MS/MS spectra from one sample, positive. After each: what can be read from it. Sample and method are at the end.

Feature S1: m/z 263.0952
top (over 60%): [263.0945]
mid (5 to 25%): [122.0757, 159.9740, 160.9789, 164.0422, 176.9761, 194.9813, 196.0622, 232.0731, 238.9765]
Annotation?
Composition C12H15N4OS+; not identified further. This scan alone may not settle the call. tR 1.1 min.

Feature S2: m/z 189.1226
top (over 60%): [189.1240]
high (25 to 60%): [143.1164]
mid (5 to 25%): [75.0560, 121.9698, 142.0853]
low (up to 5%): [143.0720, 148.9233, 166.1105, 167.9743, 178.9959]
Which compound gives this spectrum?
Losses from the precursor: CH2O2 to 143.1164. Fragments with one fitting formula: 142.0853 C7H12NO2+. tR 1.3 min.

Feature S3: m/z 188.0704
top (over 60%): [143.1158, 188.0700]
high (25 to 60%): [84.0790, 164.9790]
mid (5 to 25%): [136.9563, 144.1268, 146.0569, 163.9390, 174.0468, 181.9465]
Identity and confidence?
Composition C11H10NO2+; not identified further. This scan alone may not settle the call. Some main peaks are unassigned, so the spectrum may be mixed. tR 1.4 min.

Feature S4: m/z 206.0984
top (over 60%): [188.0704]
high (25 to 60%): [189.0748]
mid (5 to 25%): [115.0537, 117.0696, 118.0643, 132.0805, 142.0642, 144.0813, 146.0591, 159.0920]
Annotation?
Fragments with one fitting formula: 132.0805 C9H10N+, 118.0643 C8H8N+, 117.0696 C9H9+, 115.0537 C9H7+. tR 1.5 min.

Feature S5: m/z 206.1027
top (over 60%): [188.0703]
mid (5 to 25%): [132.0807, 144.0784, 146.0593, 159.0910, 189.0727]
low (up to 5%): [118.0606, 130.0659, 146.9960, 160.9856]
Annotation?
Fragments with one fitting formula: 159.0910 C10H11N2+. tR 1.5 min.

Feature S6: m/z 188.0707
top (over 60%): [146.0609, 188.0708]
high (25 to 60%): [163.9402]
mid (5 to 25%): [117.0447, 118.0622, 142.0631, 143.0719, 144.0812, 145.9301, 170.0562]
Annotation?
Composition C11H10NO2+; not identified further. tR 1.5 min.

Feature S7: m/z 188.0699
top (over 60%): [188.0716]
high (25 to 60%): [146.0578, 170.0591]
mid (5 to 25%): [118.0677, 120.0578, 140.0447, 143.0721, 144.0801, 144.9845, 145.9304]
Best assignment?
Losses from the precursor: H2O to 170.0591, C2H2O to 146.0578, CO2 to 144.0801. Fragments with one fitting formula: 144.0801 C10H10N+. tR 1.6 min.

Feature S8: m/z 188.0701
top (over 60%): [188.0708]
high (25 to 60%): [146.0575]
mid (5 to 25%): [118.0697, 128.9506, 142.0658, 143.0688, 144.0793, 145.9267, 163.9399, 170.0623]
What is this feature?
Composition C11H10NO2+; not identified further. tR 1.6 min.

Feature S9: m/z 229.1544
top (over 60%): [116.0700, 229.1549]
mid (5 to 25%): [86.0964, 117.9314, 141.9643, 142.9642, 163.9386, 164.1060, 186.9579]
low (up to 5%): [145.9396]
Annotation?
Fragments with one fitting formula: 116.0700 C5H10NO2+, 86.0964 C5H12N+. Often a marker: 86.0964 (leucine or isoleucine immonium); isomers are possible. Candidate ion formulas, none certain: C11H21N2O3+, score 0.27. tR 1.8 min.

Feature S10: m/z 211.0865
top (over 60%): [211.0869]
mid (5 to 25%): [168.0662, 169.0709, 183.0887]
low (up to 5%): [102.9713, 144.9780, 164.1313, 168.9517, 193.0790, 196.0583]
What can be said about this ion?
C13H11N2O+; most likely C13H10N2O as [M+H]+. No structure assigned. tR 1.8 min.

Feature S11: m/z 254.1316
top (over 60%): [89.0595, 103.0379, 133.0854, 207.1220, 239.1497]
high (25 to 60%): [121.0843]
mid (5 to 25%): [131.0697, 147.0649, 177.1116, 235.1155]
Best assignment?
Likely magnesium adduct ion: MgC8H21N3O3Na+. tR 1.8 min.

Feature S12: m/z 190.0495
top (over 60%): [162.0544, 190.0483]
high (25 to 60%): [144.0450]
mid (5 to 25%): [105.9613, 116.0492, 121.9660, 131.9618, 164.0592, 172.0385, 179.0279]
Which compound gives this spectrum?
C10H8NO3+; most likely C10H7NO3 as [M+H]+. No structure assigned. This scan alone may not settle the call. tR 1.9 min.
Peak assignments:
  116.0492 C8H6N+
  162.0544 C9H8NO2+
  172.0385 C10H6NO2+
  190.0483 precursor
Chance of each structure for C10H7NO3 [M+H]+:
  Kynurenic acid, O=C(O)c1cc(=O)c2ccccc2[nH]1 28%
  8-hydroxy-2-quinolinecarboxylic acid, O=C(O)c1ccc2cccc(O)c2n1 9%
  other 63%

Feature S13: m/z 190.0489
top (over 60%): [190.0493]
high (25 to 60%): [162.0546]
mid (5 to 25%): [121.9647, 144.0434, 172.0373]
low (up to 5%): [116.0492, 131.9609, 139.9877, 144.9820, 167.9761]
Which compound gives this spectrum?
Tentatively Kynurenic acid, O=C(O)c1cc(=O)c2ccccc2[nH]1 (C10H7NO3, [M+H]+). This scan alone may not settle the call. tR 2.0 min.
Peak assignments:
  116.0492 C8H6N+
  144.0434 C9H6NO+
  162.0546 C9H8NO2+
  172.0373 C10H6NO2+
  190.0493 precursor
Chance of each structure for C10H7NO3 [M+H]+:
  Kynurenic acid, O=C(O)c1cc(=O)c2ccccc2[nH]1 51%
  8-hydroxy-2-quinolinecarboxylic acid, O=C(O)c1ccc2cccc(O)c2n1 9%
  other 40%

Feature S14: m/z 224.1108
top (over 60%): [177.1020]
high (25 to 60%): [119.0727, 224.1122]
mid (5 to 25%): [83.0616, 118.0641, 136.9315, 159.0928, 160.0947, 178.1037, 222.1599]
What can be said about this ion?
Losses from the precursor: CH2O2 + H2O to 160.0947. Fragments with one fitting formula: 118.0641 C8H8N+. tR 2.0 min.

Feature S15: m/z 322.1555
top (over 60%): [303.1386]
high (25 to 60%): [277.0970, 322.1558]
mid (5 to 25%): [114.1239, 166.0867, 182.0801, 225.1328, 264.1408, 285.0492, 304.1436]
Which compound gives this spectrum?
Best ion formula, uncertain: C19H20N3O2+. This scan alone may not settle the call. tR 2.0 min.

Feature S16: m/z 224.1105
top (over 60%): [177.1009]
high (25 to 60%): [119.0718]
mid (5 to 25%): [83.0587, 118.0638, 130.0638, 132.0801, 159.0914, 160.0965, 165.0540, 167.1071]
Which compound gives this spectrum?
Fragments with one fitting formula: 132.0801 C9H10N+, 118.0638 C8H8N+. tR 2.0 min.

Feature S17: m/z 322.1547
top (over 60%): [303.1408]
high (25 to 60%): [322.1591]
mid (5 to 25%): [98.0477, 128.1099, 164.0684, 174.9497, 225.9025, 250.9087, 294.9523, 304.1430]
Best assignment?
Best ion formula, uncertain: C19H20N3O2+. tR 2.1 min.

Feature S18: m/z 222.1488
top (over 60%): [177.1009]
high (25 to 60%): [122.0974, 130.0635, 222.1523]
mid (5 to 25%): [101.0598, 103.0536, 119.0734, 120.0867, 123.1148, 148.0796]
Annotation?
Fragments with one fitting formula: 103.0536 C8H7+, 101.0598 C5H9O2+. tR 2.1 min.

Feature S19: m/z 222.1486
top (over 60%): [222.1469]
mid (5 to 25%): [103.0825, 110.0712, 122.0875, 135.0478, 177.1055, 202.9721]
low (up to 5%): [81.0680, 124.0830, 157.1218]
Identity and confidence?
Best ion formula, uncertain: C13H20NO2+. tR 2.1 min.

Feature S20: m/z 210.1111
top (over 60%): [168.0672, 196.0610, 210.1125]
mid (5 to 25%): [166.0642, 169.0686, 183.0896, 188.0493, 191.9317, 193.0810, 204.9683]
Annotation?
Best ion formula, uncertain: C11H16NO3+. This scan alone may not settle the call. tR 2.1 min.

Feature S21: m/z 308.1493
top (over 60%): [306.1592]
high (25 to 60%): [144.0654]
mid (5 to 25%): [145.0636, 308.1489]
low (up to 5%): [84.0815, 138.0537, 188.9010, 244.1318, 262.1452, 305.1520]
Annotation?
Best ion formula, uncertain: C16H22NO5+. Another ion of the same compound would help confirm this. Some main peaks are unassigned, so the spectrum may be mixed. tR 2.2 min.

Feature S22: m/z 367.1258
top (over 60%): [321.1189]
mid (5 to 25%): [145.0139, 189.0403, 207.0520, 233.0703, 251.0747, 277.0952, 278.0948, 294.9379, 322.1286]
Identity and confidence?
C18H18F3N2O3+; most likely C18H17F3N2O3 as [M+H]+. No structure assigned. This scan alone may not settle the call. tR 2.2 min.
Peak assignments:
  278.0948 C18H13FNO+
  321.1189 C17H16F3N2O+
Chance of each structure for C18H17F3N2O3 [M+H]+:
  Ridogrel, O=C(O)CCCCON=C(c1cccnc1)c1cccc(C(F)(F)F)c1 25%
  other 75%

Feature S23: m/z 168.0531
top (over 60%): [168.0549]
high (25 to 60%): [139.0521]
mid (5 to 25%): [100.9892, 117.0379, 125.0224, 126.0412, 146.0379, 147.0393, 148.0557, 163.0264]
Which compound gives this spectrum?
Losses from the precursor: C2H2O to 126.0412. tR 2.2 min.

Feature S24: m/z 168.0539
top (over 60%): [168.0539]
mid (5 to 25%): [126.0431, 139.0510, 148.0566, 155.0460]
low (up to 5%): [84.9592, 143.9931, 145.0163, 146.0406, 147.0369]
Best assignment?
Losses from the precursor: C2H2O to 126.0431. tR 2.2 min.

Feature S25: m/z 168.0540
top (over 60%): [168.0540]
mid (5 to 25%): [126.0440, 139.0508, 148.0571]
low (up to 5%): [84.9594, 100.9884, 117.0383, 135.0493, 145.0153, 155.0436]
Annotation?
Losses from the precursor: C2H2O to 126.0440. tR 2.2 min.

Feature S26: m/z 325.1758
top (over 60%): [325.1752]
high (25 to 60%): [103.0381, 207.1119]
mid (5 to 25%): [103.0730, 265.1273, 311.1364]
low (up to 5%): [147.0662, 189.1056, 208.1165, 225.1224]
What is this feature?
C16H25N2O5+; most likely C16H24N2O5 as [M+H]+. No structure assigned. This scan alone may not settle the call. tR 2.3 min.
Peak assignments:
  103.0381 C4H7O3+
  147.0662 C9H9NO+•
  207.1119 C11H15N2O2+
  225.1224 C11H17N2O3+
  325.1752 precursor

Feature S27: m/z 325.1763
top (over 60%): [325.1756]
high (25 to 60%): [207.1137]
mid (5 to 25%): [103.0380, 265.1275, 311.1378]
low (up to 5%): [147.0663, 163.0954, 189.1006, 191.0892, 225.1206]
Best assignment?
Best ion formula, uncertain: C16H25N2O5+. This scan alone may not settle the call. tR 2.3 min.

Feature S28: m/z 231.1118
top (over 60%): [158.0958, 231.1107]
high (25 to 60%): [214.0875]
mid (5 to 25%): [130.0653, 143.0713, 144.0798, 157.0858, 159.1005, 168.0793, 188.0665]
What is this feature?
[M+H]+ of C13H14N2O2, probably Tetrahydroharman-3-carboxylic acid, CC1NC(C(=O)O)Cc2c1[nH]c1ccccc21. Class: Harmala alkaloids. This scan alone may not settle the call. tR 2.3 min.
Peak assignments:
  130.0653 C9H8N+ indolylmethyl (quinolinium)
  143.0713 C10H9N+•
  144.0798 C10H10N+
  158.0958 C11H12N+
  168.0793 C12H10N+
  231.1107 precursor
Chance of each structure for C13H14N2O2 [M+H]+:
  Tetrahydroharman-3-carboxylic acid, CC1NC(C(=O)O)Cc2c1[nH]c1ccccc21 75%
  other 25%

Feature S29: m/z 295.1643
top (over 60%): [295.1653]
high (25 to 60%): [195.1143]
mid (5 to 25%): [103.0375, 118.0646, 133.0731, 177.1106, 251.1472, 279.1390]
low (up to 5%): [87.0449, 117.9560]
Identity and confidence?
Composition C15H23N2O4+; not identified further. This scan alone may not settle the call. tR 2.3 min.

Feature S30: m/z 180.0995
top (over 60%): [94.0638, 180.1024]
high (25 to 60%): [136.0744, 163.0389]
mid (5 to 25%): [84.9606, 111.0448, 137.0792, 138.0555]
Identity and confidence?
Composition C8H15NNaO2+; not identified further. This scan alone may not settle the call. tR 2.3 min.

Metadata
Species: Homo sapiens
Instrument: maXis impact HD
Material: stool (fecal swab)
Extract: 90% ethanol-water
Method: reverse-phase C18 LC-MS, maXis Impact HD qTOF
Project: American Gut Phase 1 - Metabolomics
